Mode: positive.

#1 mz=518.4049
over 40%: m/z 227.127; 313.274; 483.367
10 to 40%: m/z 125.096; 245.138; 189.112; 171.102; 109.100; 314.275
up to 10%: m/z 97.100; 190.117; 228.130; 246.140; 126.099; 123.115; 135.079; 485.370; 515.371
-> Tentative composition C28H56NO7+. Elutes at 7.8 min.
Assigned peaks: m/z 97.100 C7H13+ | m/z 125.096 C8H13O+ | m/z 171.102 C9H15O3+ | m/z 189.112 C9H17O4+ | m/z 227.127 C12H19O4+ | m/z 245.138 C12H21O5+ | m/z 313.274 C19H37O3+ | m/z 483.367 C28H51O6+ (H2O + NH3 lost)

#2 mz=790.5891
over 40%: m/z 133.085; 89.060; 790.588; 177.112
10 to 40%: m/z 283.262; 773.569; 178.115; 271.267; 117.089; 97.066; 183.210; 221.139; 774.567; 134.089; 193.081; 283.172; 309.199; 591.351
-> Tentative composition C39H84NO14+. This scan alone may not settle the call. Elutes at 6.5 min.
Assigned peaks: m/z 89.060 C4H9O2+ | m/z 183.210 C13H27+ | m/z 221.139 C10H21O5+ | m/z 283.262 C18H35O2+ | m/z 790.588 C39H84NO14+ (precursor)
Candidates for C39H80O14 [M+NH4]+, with the chance of each: CCCCCCCCCCCCCOCCOCCOCCOCCOCCOCCOCCOCCOCCOCCOCCOCCOCCO (0.14) | something else (0.86)

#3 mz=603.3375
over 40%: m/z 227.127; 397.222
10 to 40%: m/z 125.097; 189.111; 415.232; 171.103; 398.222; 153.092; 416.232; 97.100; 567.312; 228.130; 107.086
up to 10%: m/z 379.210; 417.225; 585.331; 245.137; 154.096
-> Tentative composition C30H51O12+. Elutes at 5.3 min.
Assigned peaks: m/z 107.086 C8H11+ | m/z 125.097 C8H13O+ | m/z 171.103 C9H15O3+ | m/z 189.111 C9H17O4+ | m/z 227.127 C12H19O4+ | m/z 245.137 C12H21O5+ | m/z 379.210 C21H31O6+ | m/z 397.222 C21H33O7+ | m/z 415.232 C21H35O8+ | m/z 585.331 C30H49O11+ (H2O lost)

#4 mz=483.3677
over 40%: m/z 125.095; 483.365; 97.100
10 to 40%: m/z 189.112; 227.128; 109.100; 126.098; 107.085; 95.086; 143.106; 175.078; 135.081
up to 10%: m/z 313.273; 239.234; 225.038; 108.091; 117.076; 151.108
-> Tentative composition C28H51O6+. May be an in-source fragment. Elutes at 7.8 min.
Assigned peaks: m/z 95.086 C7H11+ | m/z 107.085 C8H11+ | m/z 109.100 C8H13+ | m/z 125.095 C8H13O+ | m/z 135.081 C9H11O+ | m/z 189.112 C9H17O4+ | m/z 227.128 C12H19O4+ | m/z 313.273 C19H37O3+ | m/z 483.365 C28H51O6+ (precursor)

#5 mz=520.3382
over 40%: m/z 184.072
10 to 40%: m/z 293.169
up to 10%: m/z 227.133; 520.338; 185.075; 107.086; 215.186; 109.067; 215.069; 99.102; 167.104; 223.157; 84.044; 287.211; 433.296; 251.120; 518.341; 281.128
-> A weak lead: LPC 18:2, C26H50NO7P, [M+H]+. Elutes at 5.9 min.
Assigned peaks: m/z 84.044 C4H6NO+ | m/z 107.086 C8H11+ | m/z 184.072 C5H15NO4P+ | m/z 215.069 C6H16O6P+ | m/z 520.338 C26H51NO7P+ (precursor)

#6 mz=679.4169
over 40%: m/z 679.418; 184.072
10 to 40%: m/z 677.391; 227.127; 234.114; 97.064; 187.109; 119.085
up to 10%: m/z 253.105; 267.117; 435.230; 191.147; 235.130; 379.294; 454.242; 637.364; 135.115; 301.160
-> Fragments with one fitting formula: 119.085 C9H11+. Elutes at 5.7 min.

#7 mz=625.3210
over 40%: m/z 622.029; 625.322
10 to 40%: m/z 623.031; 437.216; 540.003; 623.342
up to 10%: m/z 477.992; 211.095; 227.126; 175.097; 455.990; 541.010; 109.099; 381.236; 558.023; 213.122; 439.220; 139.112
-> Composition C30H50NaO12+; not identified further. Some main peaks are unassigned, so the spectrum may be mixed. Elutes at 5.5 min.

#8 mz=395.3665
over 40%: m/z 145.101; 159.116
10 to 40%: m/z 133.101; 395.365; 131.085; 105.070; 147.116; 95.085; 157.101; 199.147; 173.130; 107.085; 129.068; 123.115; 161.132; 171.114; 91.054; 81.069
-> Tentative composition C29H47+. Likely class: Steroids and steroid derivatives. Elutes at 7.1 min.
Assigned peaks: m/z 81.069 C6H9+ | m/z 91.054 C7H7+ | m/z 95.085 C7H11+ | m/z 105.070 C8H9+ | m/z 107.085 C8H11+ | m/z 131.085 C10H11+ | m/z 145.101 C11H13+ | m/z 147.116 C11H15+ | m/z 157.101 C12H13+ | m/z 159.116 C12H15+ | m/z 161.132 C12H17+ | m/z 199.147 C15H19+ | m/z 395.365 C29H47+ (precursor)
Candidates, with the chance of each: Ikshusterol, CCC(CCC(C)C1CCC2C3C(O)C=C4CC(O)CCC4(C)C3CCC12C)C(C)C as [M+H-2H2O]+ (0.19) | Stigmast-4-ene-3,6-diol, CCC(CCC(C)C1CCC2C3CC(O)C4=CC(O)CCC4(C)C3CCC12C)C(C)C as [M+H-2H2O]+ (0.04) | CCC(CCC(C)C1CCC2C3C=CC4=CC=CCC4(C)C3CCC12C)C(C)C as [M+H]+ (0.04) | something else (0.73)

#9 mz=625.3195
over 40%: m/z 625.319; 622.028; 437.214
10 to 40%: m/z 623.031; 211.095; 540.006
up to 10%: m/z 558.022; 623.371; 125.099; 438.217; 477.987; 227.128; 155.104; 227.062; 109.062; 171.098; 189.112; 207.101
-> Composition C30H50NaO12+; not identified further. Elutes at 5.3 min.

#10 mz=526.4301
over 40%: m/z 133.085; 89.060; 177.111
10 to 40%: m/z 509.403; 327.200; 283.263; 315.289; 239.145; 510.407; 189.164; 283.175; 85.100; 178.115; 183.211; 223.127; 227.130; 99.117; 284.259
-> Tentative composition C27H60NO8+. This scan alone may not settle the call. Elutes at 6.7 min.
Assigned peaks: m/z 99.117 C7H15+ | m/z 183.211 C13H27+ | m/z 189.164 C14H21+ | m/z 283.175 C12H27O7+ | m/z 283.263 C18H35O2+ | m/z 284.259 C17H34NO2+ | m/z 327.200 C14H31O8+ | m/z 509.403 C27H57O8+ (NH3 lost)

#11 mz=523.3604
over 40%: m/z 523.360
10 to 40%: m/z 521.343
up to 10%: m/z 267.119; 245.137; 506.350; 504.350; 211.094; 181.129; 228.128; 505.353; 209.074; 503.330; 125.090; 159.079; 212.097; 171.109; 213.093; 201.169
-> Composition C28H52NaO7+; not identified further. This scan alone may not settle the call. Elutes at 7.8 min.

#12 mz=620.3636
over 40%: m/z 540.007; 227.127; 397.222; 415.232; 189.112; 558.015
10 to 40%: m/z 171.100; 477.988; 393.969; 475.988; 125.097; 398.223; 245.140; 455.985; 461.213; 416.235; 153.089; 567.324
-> Composition C30H54NO12+; not identified further. Some main peaks are unassigned, so the spectrum may be mixed. Elutes at 5.3 min.

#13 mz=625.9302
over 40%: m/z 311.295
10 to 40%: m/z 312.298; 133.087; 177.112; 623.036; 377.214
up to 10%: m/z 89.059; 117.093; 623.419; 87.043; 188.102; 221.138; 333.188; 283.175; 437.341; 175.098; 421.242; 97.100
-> Fragments with one fitting formula: 97.100 C7H13+, 89.059 C4H9O2+, 87.043 C4H7O2+. Elutes at 7.6 min.

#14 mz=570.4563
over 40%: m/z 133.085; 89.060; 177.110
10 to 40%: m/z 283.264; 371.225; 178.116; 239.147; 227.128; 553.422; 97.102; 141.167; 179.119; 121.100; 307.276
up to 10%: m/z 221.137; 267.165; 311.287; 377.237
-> Tentative composition C29H64NO9+. Elutes at 6.7 min.
Assigned peaks: m/z 89.060 C4H9O2+ | m/z 97.102 C7H13+ | m/z 221.137 C10H21O5+ | m/z 227.128 C12H19O4+ | m/z 283.264 C18H35O2+
Candidates for C29H60O9 [M+NH4]+, with the chance of each: CCCCCCCCCCCCCOCCOCCOCCOCCOCCOCCOCCOCCO (0.20) | CC(C)CCCCCCCCCCOCCOCCOCCOCCOCCOCCOCCOCCO (0.04) | something else (0.76)

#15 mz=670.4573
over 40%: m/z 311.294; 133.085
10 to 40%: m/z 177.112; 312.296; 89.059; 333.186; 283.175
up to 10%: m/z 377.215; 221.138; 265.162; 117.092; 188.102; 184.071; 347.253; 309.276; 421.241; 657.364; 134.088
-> Fragments with one fitting formula: 117.092 C6H13O2+, 89.059 C4H9O2+. Often a marker: 89.059 (polyethylene glycol unit); isomers are possible. Elutes at 7.5 min.

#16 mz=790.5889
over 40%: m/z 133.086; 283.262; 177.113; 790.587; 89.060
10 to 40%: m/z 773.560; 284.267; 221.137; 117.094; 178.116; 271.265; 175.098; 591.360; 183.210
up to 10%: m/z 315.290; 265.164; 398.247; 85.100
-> Tentatively CCCCCCCCCCCCCOCCOCCOCCOCCOCCOCCOCCOCCOCCOCCOCCOCCOCCO or a related isomer (C39H80O14, [M+NH4]+). Likely class: Organooxygen compounds. Elutes at 6.6 min.
Assigned peaks: m/z 89.060 C4H9O2+ | m/z 175.098 C8H15O4+ | m/z 183.210 C13H27+ | m/z 265.164 C12H25O6+ | m/z 283.262 C18H35O2+ | m/z 315.290 C19H39O3+ | m/z 591.360 C26H55O14+ | m/z 773.560 C39H81O14+ (NH3 lost) | m/z 790.587 C39H84NO14+ (precursor)
Candidates for C39H80O14 [M+NH4]+, with the chance of each: CCCCCCCCCCCCCOCCOCCOCCOCCOCCOCCOCCOCCOCCOCCOCCOCCOCCO (0.41) | CC(C)CCCCCCCCCCOCCOCCOCCOCCOCCOCCOCCOCCOCCOCCOCCOCCOCCO (0.05) | something else (0.54)

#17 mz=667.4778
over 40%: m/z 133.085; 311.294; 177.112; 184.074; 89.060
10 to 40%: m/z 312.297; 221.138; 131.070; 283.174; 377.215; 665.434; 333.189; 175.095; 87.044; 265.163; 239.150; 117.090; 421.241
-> Tentative formulas, best first: C38H67O9+, score 0.55. Top candidate: [M+H]+ of C38H66O9. Assuming C38H67O9+: fragments: 421.241 C20H37O9+, 377.215 C18H33O8+, 333.189 C16H29O7+, 311.294 C20H39O2+, 283.174 C12H27O7+, 265.163 C12H25O6+, 239.150 C10H23O6+, 131.070 C6H11O3+, 87.044 C4H7O2+. Elutes at 7.5 min.

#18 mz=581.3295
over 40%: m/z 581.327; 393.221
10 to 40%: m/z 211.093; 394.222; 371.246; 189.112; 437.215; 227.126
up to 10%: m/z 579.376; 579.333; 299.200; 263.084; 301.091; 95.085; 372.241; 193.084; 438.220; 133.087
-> Tentative composition C29H50NaO10+. This scan alone may not settle the call. Elutes at 6.3 min.

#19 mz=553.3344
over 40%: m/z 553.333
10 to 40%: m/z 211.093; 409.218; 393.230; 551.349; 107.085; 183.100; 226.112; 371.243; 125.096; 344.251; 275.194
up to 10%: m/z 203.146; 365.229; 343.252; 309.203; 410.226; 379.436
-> Composition C28H50NaO9+; not identified further. This ion alone may not settle the call. Elutes at 6.3 min.

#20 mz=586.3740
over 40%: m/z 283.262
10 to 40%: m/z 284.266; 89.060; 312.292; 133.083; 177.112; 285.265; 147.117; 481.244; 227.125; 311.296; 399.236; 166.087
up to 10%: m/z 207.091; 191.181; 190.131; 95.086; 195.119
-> Fragments with one fitting formula: 147.117 C11H15+, 95.086 C7H11+, 89.060 C4H9O2+. Often a marker: 89.060 (polyethylene glycol unit); isomers are possible. Elutes at 6.9 min.

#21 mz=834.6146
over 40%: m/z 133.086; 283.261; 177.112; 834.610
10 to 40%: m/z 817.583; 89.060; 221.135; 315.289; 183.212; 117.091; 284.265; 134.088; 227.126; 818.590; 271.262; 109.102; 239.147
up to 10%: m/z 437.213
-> Ion C41H88NO15+, likely [M+NH4]+ of C41H84O15; structure open. Elutes at 6.6 min.
Assigned peaks: m/z 89.060 C4H9O2+ | m/z 109.102 C8H13+ | m/z 117.091 C6H13O2+ | m/z 183.212 C13H27+ | m/z 271.262 C17H35O2+ | m/z 315.289 C19H39O3+ | m/z 817.583 C41H85O15+ (NH3 lost) | m/z 834.610 C41H88NO15+ (precursor)
Candidates for C41H84O15 [M+NH4]+, with the chance of each: CCCCCCCCCCCCCOCCOCCOCCOCCOCCOCCOCCOCCOCCOCCOCCOCCOCCOCCO (0.27) | CC(C)CCCCCCCCCCOCCOCCOCCOCCOCCOCCOCCOCCOCCOCCOCCOCCOCCOCCO (0.04) | something else (0.69)

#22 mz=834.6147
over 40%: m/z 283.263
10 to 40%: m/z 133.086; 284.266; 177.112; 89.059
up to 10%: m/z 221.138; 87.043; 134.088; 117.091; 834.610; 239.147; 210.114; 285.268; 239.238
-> Tentative composition C41H88NO15+. This scan alone may not settle the call. Elutes at 6.6 min.
Assigned peaks: m/z 87.043 C4H7O2+ | m/z 89.059 C4H9O2+ | m/z 117.091 C6H13O2+ | m/z 221.138 C10H21O5+ | m/z 283.263 C18H35O2+ | m/z 834.610 C41H88NO15+ (precursor)
Candidates for C41H84O15 [M+NH4]+, with the chance of each: CCCCCCCCCCCCCOCCOCCOCCOCCOCCOCCOCCOCCOCCOCCOCCOCCOCCOCCO (0.27) | something else (0.73)

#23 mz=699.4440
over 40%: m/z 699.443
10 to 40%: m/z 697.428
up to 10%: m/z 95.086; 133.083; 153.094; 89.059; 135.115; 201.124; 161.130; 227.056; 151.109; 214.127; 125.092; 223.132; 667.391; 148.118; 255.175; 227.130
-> Fragments with one fitting formula: 95.086 C7H11+. Elutes at 6.0 min.

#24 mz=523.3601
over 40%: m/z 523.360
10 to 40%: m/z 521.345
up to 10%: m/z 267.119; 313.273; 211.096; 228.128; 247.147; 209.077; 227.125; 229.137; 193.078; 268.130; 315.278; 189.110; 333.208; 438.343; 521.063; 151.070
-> Composition C28H52NaO7+; not identified further. This scan alone may not settle the call. Elutes at 7.7 min.

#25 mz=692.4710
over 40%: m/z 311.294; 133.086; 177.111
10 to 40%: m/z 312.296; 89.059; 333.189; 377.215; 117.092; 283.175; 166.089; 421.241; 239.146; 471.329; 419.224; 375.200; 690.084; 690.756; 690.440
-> Fragments with one fitting formula: 117.092 C6H13O2+, 89.059 C4H9O2+. Often a marker: 89.059 (polyethylene glycol unit); isomers are possible. Elutes at 7.5 min.

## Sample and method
Species: Homo sapiens
MS platform: maXis
Preparation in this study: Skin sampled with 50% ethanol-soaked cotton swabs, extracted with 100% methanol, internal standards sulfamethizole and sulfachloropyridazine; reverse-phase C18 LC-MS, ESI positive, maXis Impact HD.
Sample metadata: time: clinic visit; side: Right; method: reverse phase C18, ESI positive, maXis Impact HD; clinical group: transplant recipients, chronic illness; extract: methanol 100%; treatment: immunosuppressant therapy after organ transplant; material: face skin swab
Project: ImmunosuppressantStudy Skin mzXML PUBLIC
